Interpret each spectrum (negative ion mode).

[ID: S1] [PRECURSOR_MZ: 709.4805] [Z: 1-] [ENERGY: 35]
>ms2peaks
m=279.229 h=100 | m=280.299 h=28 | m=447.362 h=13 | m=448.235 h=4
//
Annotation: Tentative composition C40H70O8P-. This scan alone may not settle the call. Much of the strong signal is not assigned to this ion. Elutes at 87.9 min.

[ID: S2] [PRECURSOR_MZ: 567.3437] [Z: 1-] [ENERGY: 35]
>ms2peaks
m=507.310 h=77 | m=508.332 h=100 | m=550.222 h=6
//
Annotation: Tentative formulas, best first: C33H47N2O6- (72% of fragment height). The first would be C33H48N2O6 as [M-H]-. Elutes at 88.0 min.

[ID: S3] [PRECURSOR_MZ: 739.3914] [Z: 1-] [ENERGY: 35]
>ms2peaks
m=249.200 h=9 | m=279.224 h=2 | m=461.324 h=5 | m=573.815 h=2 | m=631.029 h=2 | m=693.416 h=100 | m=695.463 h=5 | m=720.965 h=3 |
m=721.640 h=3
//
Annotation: Tentative formulas, best first: C46H54F3N2OS- (68% of fragment height). Elutes at 88.1 min.

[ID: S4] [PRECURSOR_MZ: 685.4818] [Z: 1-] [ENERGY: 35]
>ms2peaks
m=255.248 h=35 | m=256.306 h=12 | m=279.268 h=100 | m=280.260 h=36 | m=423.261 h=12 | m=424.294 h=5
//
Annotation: Tentative composition C38H70O8P-. This scan alone may not settle the call. Elutes at 88.1 min.

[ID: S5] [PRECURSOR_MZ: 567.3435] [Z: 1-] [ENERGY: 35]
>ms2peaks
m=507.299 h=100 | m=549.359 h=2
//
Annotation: Tentative formulas, best first: C33H47N2O6- (75% of fragment height). Elutes at 88.2 min.

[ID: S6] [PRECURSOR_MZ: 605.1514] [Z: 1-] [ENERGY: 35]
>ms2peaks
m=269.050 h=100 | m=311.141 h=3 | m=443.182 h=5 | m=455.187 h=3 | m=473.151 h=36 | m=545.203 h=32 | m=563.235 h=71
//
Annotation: The ion is C28H29O15-. This scan alone may not settle the call. Much of the strong signal is not assigned to this ion. Elutes at 88.2 min.

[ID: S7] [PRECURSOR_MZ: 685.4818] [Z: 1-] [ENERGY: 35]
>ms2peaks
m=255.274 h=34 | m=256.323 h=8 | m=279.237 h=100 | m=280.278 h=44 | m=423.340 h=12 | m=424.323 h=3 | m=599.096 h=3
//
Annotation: Tentative composition C38H70O8P-. Much of the strong signal is not assigned to this ion. Elutes at 88.2 min.

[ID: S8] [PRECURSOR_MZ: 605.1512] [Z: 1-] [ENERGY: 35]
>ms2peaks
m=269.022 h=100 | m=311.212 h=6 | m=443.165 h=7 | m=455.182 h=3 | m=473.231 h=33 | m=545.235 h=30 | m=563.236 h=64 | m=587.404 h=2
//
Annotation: Tentative composition C28H29O15-. This scan alone may not settle the call. Much of the strong signal is not assigned to this ion. Elutes at 88.2 min.

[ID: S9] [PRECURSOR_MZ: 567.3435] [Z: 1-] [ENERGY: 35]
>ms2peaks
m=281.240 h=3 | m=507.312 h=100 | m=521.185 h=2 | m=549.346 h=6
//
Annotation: Tentative formulas, best first: C33H47N2O6- (50% of fragment height). Elutes at 88.3 min.

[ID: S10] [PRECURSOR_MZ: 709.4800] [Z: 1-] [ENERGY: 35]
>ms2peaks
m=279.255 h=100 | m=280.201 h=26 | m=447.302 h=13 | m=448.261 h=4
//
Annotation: Tentative formulas, best first: C34H71N4O7P2- (87% of fragment height). Elutes at 88.5 min.

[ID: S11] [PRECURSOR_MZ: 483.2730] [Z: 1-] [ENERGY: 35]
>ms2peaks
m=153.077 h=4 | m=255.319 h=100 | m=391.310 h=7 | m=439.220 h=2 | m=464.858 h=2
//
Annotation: Tentative composition C22H44O9P-. Much of the strong signal is not assigned to this ion. Elutes at 88.5 min.

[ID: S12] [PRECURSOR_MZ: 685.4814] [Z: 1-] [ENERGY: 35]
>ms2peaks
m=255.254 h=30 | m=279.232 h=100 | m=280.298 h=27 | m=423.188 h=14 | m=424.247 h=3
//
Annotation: Tentative composition C38H70O8P-. (p = 0.66). Elutes at 88.6 min.
Peak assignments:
279.232 C18H31O2-

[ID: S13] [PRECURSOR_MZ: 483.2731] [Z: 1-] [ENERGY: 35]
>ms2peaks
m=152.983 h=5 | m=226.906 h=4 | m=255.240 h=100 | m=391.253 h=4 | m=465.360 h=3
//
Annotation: Tentative composition C22H44O9P-. Much of the strong signal is not assigned to this ion. Elutes at 88.7 min.

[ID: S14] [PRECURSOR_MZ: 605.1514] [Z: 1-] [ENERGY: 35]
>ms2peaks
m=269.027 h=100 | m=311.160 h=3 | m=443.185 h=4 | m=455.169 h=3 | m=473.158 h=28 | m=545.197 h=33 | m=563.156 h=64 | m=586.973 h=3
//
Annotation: Tentative composition C28H29O15-. This scan alone may not settle the call. Much of the strong signal is not assigned to this ion. Elutes at 88.8 min.

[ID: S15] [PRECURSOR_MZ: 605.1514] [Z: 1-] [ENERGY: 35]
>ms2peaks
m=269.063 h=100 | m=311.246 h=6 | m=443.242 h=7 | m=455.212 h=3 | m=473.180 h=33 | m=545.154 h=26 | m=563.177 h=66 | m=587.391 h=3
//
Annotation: The ion is C28H29O15-. Elutes at 88.9 min.

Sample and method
Listed for the study as a whole: Petroselinum crispum, blank sample
Acquired on: LTQ-FT (Thermo Fisher Scientific)
Sample metadata: organism: Petroselinum crispum; tissue: shoot; cultivar: Paramount; treatment: greenhouse grown, 15N labeled
Dataset: LC-MS analysis of parsley
